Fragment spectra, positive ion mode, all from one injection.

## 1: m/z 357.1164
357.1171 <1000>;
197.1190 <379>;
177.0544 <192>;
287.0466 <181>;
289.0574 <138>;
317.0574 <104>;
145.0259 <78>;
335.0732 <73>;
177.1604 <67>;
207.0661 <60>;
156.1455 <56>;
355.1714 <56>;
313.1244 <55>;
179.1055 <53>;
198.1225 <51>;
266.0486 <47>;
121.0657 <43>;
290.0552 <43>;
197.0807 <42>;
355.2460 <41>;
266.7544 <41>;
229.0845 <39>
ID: Ion formula C14H22NaO9+; adduct and structure open. This scan alone may not settle the call. RT = 105 s

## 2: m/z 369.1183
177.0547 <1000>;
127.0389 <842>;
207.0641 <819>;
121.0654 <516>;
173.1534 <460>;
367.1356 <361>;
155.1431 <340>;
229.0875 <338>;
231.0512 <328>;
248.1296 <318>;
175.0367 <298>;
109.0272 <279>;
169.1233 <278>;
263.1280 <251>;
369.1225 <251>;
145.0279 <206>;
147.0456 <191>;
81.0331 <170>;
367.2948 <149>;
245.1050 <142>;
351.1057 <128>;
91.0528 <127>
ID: Ion formula C17H21O9+; adduct and structure open. RT = 104 s

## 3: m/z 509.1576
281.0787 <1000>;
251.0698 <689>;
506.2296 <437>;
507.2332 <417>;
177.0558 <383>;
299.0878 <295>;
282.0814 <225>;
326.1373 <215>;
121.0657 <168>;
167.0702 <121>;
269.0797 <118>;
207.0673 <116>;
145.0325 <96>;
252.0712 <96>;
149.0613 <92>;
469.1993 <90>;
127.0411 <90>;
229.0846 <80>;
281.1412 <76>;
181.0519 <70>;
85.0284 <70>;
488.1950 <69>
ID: Small ions: 85.0284 C4H5O2+. RT = 103 s

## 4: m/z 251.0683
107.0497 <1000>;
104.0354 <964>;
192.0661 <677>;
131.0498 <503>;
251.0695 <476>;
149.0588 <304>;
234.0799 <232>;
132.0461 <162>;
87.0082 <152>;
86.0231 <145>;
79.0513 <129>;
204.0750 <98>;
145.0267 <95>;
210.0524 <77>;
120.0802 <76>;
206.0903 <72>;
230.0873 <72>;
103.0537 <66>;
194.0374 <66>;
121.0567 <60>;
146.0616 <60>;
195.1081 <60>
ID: Small ions: 107.0497 C7H7O+, 87.0082 C3H3O3+. RT = 106 s

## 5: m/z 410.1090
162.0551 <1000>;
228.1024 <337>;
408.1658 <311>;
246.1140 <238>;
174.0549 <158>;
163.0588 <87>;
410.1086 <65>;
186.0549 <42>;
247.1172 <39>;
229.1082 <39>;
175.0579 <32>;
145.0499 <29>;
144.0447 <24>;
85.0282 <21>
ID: Likely formula C18H19NO10 ([M+H]+, ion C18H20NO10+). RT = 105 s.
Chance of each structure for C18H19NO10 [M+H]+: O=C(O)CC(=O)OCC1OC(Oc2cccc3ccc(O)nc23)C(O)C(O)C1O (in silico), p=0.12; something else, p=0.88
Assigned peaks: m/z 162.0551 C9H8NO2+; m/z 174.0549 C10H8NO2+; m/z 186.0549 C11H8NO2+; m/z 228.1024 C14H14NO2+; m/z 410.1086 C18H20NO10+ precursor

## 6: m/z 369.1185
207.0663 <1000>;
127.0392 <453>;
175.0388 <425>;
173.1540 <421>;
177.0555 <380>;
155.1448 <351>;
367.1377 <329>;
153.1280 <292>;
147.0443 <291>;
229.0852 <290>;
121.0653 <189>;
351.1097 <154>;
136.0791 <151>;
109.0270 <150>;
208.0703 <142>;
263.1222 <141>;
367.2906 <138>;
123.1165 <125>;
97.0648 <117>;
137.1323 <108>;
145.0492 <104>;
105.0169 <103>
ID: Likely formula C17H20O9 ([M+H]+, ion C17H21O9+). RT = 105 s.
Assigned peaks: m/z 97.0648 C6H9O+; m/z 121.0653 C8H9O+; m/z 123.1165 C9H15+; m/z 127.0392 C6H7O3+; m/z 137.1323 C10H17+; m/z 145.0492 C6H9O4+; m/z 147.0443 C9H7O2+; m/z 153.1280 C10H17O+; m/z 175.0388 C10H7O3+; m/z 177.0555 C10H9O3+; m/z 207.0663 C11H11O4+; m/z 229.0852 C14H13O3+

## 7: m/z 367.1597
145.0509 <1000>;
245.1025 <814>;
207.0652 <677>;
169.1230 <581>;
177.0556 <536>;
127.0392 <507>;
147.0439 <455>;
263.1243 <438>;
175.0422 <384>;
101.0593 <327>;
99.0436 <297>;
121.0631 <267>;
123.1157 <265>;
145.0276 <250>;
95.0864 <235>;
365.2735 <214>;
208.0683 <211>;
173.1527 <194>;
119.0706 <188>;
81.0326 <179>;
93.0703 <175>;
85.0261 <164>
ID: Best ion formula, uncertain: C15H27O10+. This scan alone may not settle the call. RT = 103 s

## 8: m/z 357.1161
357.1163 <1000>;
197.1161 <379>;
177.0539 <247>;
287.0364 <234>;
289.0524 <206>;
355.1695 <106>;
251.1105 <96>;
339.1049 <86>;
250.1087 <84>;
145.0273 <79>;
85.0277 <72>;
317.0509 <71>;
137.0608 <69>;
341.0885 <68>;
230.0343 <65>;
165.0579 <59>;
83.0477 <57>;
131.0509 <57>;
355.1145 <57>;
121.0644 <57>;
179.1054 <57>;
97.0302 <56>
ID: Ion formula C14H22NaO9+; adduct and structure open. This scan alone may not settle the call. RT = 104 s

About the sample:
Organism or sample type: Citrus sinensis
Acquired on: maXis 4G
Preparation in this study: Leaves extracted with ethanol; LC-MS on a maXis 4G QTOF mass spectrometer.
Method: maXis 4G LC-MS
Extract: ethanol
Material: leaf
Project: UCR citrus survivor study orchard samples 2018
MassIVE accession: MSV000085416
